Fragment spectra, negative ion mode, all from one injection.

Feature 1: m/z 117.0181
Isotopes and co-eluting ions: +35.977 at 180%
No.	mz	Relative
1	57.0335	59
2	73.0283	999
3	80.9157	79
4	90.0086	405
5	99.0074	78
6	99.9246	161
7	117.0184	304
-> Losses from the precursor: HCN to 90.0086, CO2 to 73.0283. Retention 10.1 min. Energy setting: 35.

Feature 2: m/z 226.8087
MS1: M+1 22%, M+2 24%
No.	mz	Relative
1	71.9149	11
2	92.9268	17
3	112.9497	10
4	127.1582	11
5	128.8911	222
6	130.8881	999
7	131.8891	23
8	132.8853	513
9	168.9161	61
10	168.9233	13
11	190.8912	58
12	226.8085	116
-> Likely inorganic or metal-containing ion. Retention 10.5 min. Energy setting: 35.

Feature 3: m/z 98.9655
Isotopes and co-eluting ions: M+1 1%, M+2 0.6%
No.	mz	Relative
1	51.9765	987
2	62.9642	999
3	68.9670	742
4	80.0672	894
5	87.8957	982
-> Likely inorganic or metal-containing ion. Retention 10.8 min. Energy setting: 35.

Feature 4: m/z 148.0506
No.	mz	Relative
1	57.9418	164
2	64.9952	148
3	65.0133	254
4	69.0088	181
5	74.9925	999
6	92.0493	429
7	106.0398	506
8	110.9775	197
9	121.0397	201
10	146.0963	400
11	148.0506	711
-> Losses from the precursor: HCN to 121.0397, C2H2O to 106.0398. Retention 11.1 min. Energy setting: 35.

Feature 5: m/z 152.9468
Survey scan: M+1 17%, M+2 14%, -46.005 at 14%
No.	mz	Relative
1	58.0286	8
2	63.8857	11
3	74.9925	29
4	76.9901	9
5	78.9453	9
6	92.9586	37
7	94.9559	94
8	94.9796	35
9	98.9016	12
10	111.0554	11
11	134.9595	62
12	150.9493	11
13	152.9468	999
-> Likely inorganic or metal-containing ion. Retention 11.2 min. Energy setting: 35.

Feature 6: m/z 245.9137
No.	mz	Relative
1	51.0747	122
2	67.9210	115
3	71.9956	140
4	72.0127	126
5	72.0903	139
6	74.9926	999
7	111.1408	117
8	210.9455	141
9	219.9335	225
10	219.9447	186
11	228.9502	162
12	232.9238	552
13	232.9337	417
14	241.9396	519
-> Likely inorganic or metal-containing ion. Retention 12.0 min. Energy setting: 35.

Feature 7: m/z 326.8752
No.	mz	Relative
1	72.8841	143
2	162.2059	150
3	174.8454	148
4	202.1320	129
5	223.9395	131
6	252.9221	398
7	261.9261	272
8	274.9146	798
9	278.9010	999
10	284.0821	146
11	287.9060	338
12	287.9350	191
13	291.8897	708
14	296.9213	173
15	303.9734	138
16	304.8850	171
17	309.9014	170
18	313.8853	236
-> Likely inorganic or metal-containing ion. Retention 12.7 min. Energy setting: 35.

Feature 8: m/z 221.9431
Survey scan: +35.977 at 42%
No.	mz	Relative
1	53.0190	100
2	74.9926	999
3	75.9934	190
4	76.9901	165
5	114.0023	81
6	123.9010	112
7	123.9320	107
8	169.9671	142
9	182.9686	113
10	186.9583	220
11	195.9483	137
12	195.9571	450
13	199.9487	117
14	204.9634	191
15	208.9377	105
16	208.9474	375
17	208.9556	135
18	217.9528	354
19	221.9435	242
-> Likely inorganic or metal-containing ion. Retention 12.9 min. Energy setting: 35.

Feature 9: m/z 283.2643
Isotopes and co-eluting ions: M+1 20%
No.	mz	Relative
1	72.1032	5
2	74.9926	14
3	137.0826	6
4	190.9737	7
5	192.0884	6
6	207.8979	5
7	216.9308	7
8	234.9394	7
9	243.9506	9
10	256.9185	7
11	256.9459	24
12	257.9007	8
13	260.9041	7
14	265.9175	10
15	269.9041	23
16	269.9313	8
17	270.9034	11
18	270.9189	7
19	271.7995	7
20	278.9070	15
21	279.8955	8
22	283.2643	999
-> Tentative composition C18H35O2-. Retention 13.6 min. Energy setting: 35.

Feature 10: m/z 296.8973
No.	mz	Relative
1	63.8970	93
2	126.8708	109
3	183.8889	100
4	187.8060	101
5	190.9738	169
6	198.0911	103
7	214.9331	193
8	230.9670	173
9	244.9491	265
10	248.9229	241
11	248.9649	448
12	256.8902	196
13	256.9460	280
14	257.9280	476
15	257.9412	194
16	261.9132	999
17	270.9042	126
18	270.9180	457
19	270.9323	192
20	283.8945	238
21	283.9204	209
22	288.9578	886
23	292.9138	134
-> Likely inorganic or metal-containing ion. Retention 14.3 min. Energy setting: 35.

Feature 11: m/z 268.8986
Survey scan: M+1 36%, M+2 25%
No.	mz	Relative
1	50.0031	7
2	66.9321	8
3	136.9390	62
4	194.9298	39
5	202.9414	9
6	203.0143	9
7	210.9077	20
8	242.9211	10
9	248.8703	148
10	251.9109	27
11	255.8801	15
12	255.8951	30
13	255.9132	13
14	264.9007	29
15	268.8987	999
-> Likely inorganic or metal-containing ion. Retention 14.4 min. Energy setting: 35.

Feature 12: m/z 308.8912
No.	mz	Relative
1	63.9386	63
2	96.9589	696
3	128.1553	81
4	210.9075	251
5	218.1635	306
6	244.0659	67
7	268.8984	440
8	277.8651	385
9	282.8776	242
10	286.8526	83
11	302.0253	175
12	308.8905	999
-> Likely inorganic or metal-containing ion. Retention 14.4 min. Energy setting: 35.

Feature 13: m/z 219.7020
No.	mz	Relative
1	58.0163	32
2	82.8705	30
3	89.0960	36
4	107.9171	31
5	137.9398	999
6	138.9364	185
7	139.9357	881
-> Likely inorganic or metal-containing ion. Retention 14.5 min. Energy setting: 35.

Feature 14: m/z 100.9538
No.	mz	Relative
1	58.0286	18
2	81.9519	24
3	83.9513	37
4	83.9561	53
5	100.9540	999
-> Likely inorganic or metal-containing ion. Retention 14.6 min. Energy setting: 35.

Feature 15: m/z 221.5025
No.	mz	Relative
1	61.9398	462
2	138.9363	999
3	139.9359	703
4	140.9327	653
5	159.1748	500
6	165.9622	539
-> Likely inorganic or metal-containing ion. Retention 14.6 min. Energy setting: 35.

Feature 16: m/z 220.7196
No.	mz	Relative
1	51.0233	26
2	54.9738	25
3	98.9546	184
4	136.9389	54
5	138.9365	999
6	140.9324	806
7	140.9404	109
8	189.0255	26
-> Likely inorganic or metal-containing ion. The spectrum may be mixed. Retention 14.7 min. Energy setting: 35.

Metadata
Instrument: Q Exactive
This injection: material: marine particulate matter on filter; treatment: 13C7,15N-labelled homarine; latitude and longitude as deposited: 48.15 N, 123.01 W; method: HILIC negative mode DDA; time: 12 hours; setting: Puget Sound seawater, 8 m depth, summer; dose: 90 nM
Study: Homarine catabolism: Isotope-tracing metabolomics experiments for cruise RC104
